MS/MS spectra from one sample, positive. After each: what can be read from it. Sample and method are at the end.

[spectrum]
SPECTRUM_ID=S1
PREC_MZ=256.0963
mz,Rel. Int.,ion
58.889,656,
62.069,780,
95.088,638,
97.939,612,
100.022,878,
103.066,718,
114.036,1472,
115.055,2464,C9H7+
129.070,966,C10H9+
130.040,620,
134.033,745,
138.014,1568,
141.102,665,
142.030,2296,
143.048,620,C10H7O+
145.064,1144,C10H9O+
154.070,1011,
156.082,620,C11H10N+
163.098,656,
171.044,5283,C11H7O2+ (C4H7NO lost)
172.045,1595,
182.060,9999,C12H8NO+ (C3H6O2 lost)
183.067,3457,
198.018,629,
198.050,727,
199.075,2890,C13H11O2+ (C2H3NO lost)
200.080,1268,
209.047,629,
227.052,780,
228.062,1081,
236.236,718,
243.034,762,
244.029,993,
249.041,709,
254.123,682,
256.097,825,C15H14NO3+ (precursor)
Call: Likely formula C15H13NO3 ([M+H]+, ion C15H14NO3+). (p = 0.78). Eluted at 379 s.

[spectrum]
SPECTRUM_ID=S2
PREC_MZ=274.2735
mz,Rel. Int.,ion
54.947,175,
84.962,186,
88.077,633,C4H10NO+
89.071,208,
89.966,222,
97.019,166,
97.916,191,
97.992,172,
102.095,244,
106.087,1146,C4H12NO2+
107.109,161,
111.054,169,
114.091,180,C6H12NO+
134.012,164,
136.946,161,
141.038,158,
149.072,253,
173.018,166,
174.980,178,
187.056,169,
212.240,327,C14H30N+ (C2H6O2 lost)
220.039,158,
228.072,175,
230.244,483,
232.258,164,
232.877,178,
241.025,164,
254.253,186,
256.263,1898,C16H34NO+ (H2O lost)
257.263,846,
258.271,164,
258.784,161,
259.181,164,
269.921,200,
270.277,155,
274.273,9999,C16H36NO2+ (precursor)
Call: Best ion formula, uncertain: C16H36NO2+. (p = 0.86). Eluted at 384 s.
Possible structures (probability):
Palmitic acid, CCCCCCCCCCCCCCCC(=O)O as [M+NH4]+ (30%)
Lauryldiethanolamine, CCCCCCCCCCCCN(CCO)CCO as [M+H]+ (21%)
Methyl pentadecanoate, CCCCCCCCCCCCCCC(=O)OC as [M+NH4]+ (3%)
something else (46%)

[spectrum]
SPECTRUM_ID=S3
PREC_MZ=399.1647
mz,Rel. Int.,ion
90.055,464,C3H8NO2+
114.852,480,
126.128,521,C8H16N+
140.141,831,
144.064,537,
163.111,456,
167.065,586,
173.018,480,C5H5N2O5+
173.071,562,C10H9N2O+
173.099,570,
185.071,5766,C11H9N2O+
195.055,1449,C12H7N2O+
199.064,529,
207.041,505,C9H7N2O4+
209.082,472,
213.064,2866,
214.067,839,
229.148,945,C13H17N4+
230.915,570,
242.924,570,
244.827,529,
248.118,1335,C16H14N3+
254.928,570,
256.143,489,
258.063,1148,
261.075,546,C14H13O5+
266.128,9999,C16H16N3O+
267.129,1905,
268.144,586,C16H18N3O+
272.928,480,
275.053,627,
283.166,521,
305.153,635,
312.092,489,
325.145,798,
359.001,489,
Call: Likely formula C20H22N4O5 ([M+H]+, ion C20H23N4O5+). This scan alone may not settle the call. (p = 0.91). Eluted at 362 s.
Possible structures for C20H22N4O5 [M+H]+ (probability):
CC(C)C(NC(=O)c1cc2c(cn1)[nH]c1ccccc12)C(=O)NC(CO)C(=O)O (in silico) (18%)
something else (82%)

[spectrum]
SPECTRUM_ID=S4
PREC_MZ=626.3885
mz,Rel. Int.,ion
126.054,463,C6H8NO2+
140.143,1140,C9H18N+
141.144,575,
167.999,626,
195.111,510,
217.145,408,
229.158,742,C16H21O+
239.211,1669,C14H27N2O+
263.138,5209,
264.142,403,
267.203,926,C10H27N4O4+
267.936,514,
274.935,435,
355.961,473,
360.190,5161,
361.192,1844,
416.978,440,
476.994,500,
478.990,417,
540.001,454,
541.006,1233,
542.015,417,
560.025,422,
622.026,486,
622.804,477,
623.031,9999,
624.035,3064,
Call: Best ion formula, uncertain: C34H52N5O6+. (p = 0.58). Eluted at 374 s.

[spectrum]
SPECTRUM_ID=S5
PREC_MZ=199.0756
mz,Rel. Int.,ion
67.036,600,
98.063,1285,
99.928,771,
101.951,832,
105.864,710,
107.868,624,
115.055,9999,C9H7+ (C4H4O2 lost)
115.080,796,
116.057,2472,
119.135,759,
124.112,869,
130.040,612,
130.070,832,
137.074,685,
141.139,685,
143.048,5776,
143.083,954,
144.057,612,
152.062,710,
153.069,673,C12H9+ (CH2O2 lost)
154.057,685,
154.074,1248,
155.074,698,
157.960,698,
158.113,820,
169.080,649,
169.129,624,
170.131,710,
171.043,5522,C11H7O2+ (C2H4 lost)
172.065,942,
182.060,685,
183.100,893,
183.159,637,
184.095,710,
188.061,808,
195.041,661,
Call: Likely formula C13H10O2 ([M+H]+, ion C13H11O2+). (p = 0.72). Eluted at 377 s.
Possible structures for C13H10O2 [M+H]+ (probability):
3-phenyl-4-prop-2-enylcyclobut-3-ene-1,2-dione, C=CCc1c(-c2ccccc2)c(=O)c1=O (5%)
2-ethenylbenzo[g][1,3]benzodioxole, C=CC1Oc2ccc3ccccc3c2O1 (5%)
3H-benzo[f]chromen-8-ol, Oc1ccc2c3c(ccc2c1)OCC=C3 (4%)
something else (86%)

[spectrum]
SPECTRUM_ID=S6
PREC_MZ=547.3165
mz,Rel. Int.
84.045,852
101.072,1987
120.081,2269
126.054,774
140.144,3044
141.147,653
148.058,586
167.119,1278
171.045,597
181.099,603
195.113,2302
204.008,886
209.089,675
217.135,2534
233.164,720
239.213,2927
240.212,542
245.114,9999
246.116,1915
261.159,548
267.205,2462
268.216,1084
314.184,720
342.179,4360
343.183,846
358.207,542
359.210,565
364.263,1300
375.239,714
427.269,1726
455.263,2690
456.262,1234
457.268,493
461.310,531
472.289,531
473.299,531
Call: Fragments with one fitting formula: 140.144 C9H18N+, 101.072 C4H9N2O+. Eluted at 372 s.

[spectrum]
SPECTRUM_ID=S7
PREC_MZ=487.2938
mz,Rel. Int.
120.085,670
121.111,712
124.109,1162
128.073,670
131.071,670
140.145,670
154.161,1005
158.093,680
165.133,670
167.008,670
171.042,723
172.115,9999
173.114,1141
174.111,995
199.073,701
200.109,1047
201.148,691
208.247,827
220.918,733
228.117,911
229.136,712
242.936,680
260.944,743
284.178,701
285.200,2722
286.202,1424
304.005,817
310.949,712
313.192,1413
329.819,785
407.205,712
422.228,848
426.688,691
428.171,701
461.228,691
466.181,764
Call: Fragments with one fitting formula: 154.161 C10H20N+, 140.145 C9H18N+. Eluted at 356 s.

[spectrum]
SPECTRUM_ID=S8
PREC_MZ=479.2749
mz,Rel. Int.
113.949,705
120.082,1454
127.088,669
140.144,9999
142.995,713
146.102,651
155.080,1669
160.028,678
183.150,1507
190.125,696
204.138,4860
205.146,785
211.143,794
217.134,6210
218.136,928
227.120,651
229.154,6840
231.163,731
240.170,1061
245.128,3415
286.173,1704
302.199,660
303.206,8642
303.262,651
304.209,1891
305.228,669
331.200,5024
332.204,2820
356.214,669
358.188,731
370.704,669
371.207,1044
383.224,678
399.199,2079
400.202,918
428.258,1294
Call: Fragments with one fitting formula: 140.144 C9H18N+. Formula candidates: C25H39N2O7+ (score 0.12, explains 93%). Eluted at 365 s.

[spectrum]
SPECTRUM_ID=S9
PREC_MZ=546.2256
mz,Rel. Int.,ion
143.049,563,C10H7O+
157.067,404,
171.044,4277,
172.045,514,
181.065,1268,
199.075,9999,
200.079,1544,
256.098,1672,
283.103,931,
300.066,918,
331.190,497,
415.128,861,
Call: Best ion formula, uncertain: C27H36N3O7S+. (p = 0.51). Eluted at 380 s.

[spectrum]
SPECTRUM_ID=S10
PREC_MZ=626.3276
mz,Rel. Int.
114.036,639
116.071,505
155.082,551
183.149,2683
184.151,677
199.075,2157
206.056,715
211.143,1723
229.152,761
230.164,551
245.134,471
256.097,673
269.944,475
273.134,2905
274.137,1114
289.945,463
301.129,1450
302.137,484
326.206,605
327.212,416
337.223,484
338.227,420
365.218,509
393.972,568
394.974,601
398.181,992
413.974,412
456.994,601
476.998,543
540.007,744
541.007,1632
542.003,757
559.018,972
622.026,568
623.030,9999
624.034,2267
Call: Likely formula C31H43N7O7 ([M+H]+, ion C31H44N7O7+). Some main peaks are unassigned, so the spectrum may be mixed. Eluted at 369 s.

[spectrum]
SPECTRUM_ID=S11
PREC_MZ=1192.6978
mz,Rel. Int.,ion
140.142,699,C9H18N+
218.135,662,
226.116,871,
240.214,1189,
247.129,971,
342.183,2341,
351.996,644,
364.260,917,
427.268,980,
455.265,3176,
456.272,781,
472.241,1905,
472.279,1053,
473.238,1007,
537.307,944,
538.306,744,
555.326,1016,
556.335,798,
583.322,9018,
584.325,5092,
585.323,1098,
644.018,771,
721.458,1379,
722.459,1044,
738.489,680,
821.524,826,
849.523,5283,
850.527,1398,
851.524,953,
909.459,1352,
926.498,9999,
926.636,853,
927.504,5043,
928.501,3003,
929.506,771,
1192.695,4909,C60H94N11O14+ (precursor)
Call: Best ion formula, uncertain: C60H94N11O14+. (p = 0.59). Eluted at 383 s.

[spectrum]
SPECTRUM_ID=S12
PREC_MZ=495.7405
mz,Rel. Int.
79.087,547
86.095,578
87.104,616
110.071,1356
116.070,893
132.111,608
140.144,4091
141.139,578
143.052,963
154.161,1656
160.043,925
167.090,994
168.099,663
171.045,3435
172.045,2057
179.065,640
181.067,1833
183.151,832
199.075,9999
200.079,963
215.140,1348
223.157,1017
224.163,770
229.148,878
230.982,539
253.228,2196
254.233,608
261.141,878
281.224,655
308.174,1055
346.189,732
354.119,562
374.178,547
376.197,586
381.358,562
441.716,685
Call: Fragments with one fitting formula: 154.161 C10H20N+, 141.139 C8H17N2+, 140.144 C9H18N+, 116.070 C5H10NO2+. Eluted at 364 s.

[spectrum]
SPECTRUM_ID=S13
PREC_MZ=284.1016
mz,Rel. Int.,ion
140.050,1202,C10H6N+
167.060,8031,C11H7N2+
168.065,1152,
185.071,9999,C11H9N2O+ (C4H5NO2 lost)
186.073,2076,
195.055,917,C12H7N2O+ (C3H7NO2 lost)
213.065,1733,C12H9N2O2+ (C3H5NO lost)
238.095,2296,
239.095,659,
Call: [M+H]+ of C15H13N3O3; best candidate, uncertain: 2-(9H-pyrido[3,4-b]indole-3-carbonylamino)propanoic acid, CC(NC(=O)c1cc2c(cn1)[nH]c1ccccc12)C(=O)O. Likely class: Indoles and derivatives. (p = 0.50). Eluted at 358 s.
Possible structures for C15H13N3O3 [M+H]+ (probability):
2-(9H-pyrido[3,4-b]indole-3-carbonylamino)propanoic acid, CC(NC(=O)c1cc2c(cn1)[nH]c1ccccc12)C(=O)O (50%)
CC(NC(=O)c1nccc2c1[nH]c1ccccc12)C(=O)O (in silico) (8%)
something else (42%)

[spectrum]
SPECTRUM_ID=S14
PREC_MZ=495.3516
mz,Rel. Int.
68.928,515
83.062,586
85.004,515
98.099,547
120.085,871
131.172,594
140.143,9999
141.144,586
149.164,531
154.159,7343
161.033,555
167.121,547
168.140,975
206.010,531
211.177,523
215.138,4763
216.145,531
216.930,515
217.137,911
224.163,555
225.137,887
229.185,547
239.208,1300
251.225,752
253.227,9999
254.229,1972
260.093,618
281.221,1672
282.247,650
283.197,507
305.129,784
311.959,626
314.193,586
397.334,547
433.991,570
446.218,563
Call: Fragments with one fitting formula: 154.159 C10H20N+, 140.143 C9H18N+, 83.062 C4H7N2+. Eluted at 367 s.

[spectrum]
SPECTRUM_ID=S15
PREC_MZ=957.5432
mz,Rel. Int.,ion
168.912,1152,
200.101,1188,
204.007,1170,
205.006,1152,
211.147,1400,C16H19+
229.156,6186,C11H21N2O3+
245.127,2854,
286.177,4858,
293.151,1294,
300.325,1170,C19H42NO+
303.150,1170,
303.206,4609,
313.154,1241,
331.202,6401,
332.204,1755,
338.226,1755,
383.227,9999,
383.306,1507,
384.232,5497,
385.238,1525,
399.199,1631,
428.252,2375,
429.256,2394,
492.141,1277,
512.288,2074,
530.299,1489,
575.323,2820,
576.344,1454,
577.312,1170,
627.349,5815,
628.352,1880,
629.354,1258,
638.298,1205,
729.388,1560,
953.142,1489,
957.535,3298,
Call: Likely formula C51H72N8O10 ([M+H]+, ion C51H73N8O10+). This scan alone may not settle the call. (p = 0.76). Eluted at 372 s.

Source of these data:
Mass spectrometer: maxis
Preparation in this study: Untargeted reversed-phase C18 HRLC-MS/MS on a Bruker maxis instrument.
Run details: run type: medium control; medium: CA-MHB
Data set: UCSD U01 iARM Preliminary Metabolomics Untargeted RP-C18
Tags: UCSD U01
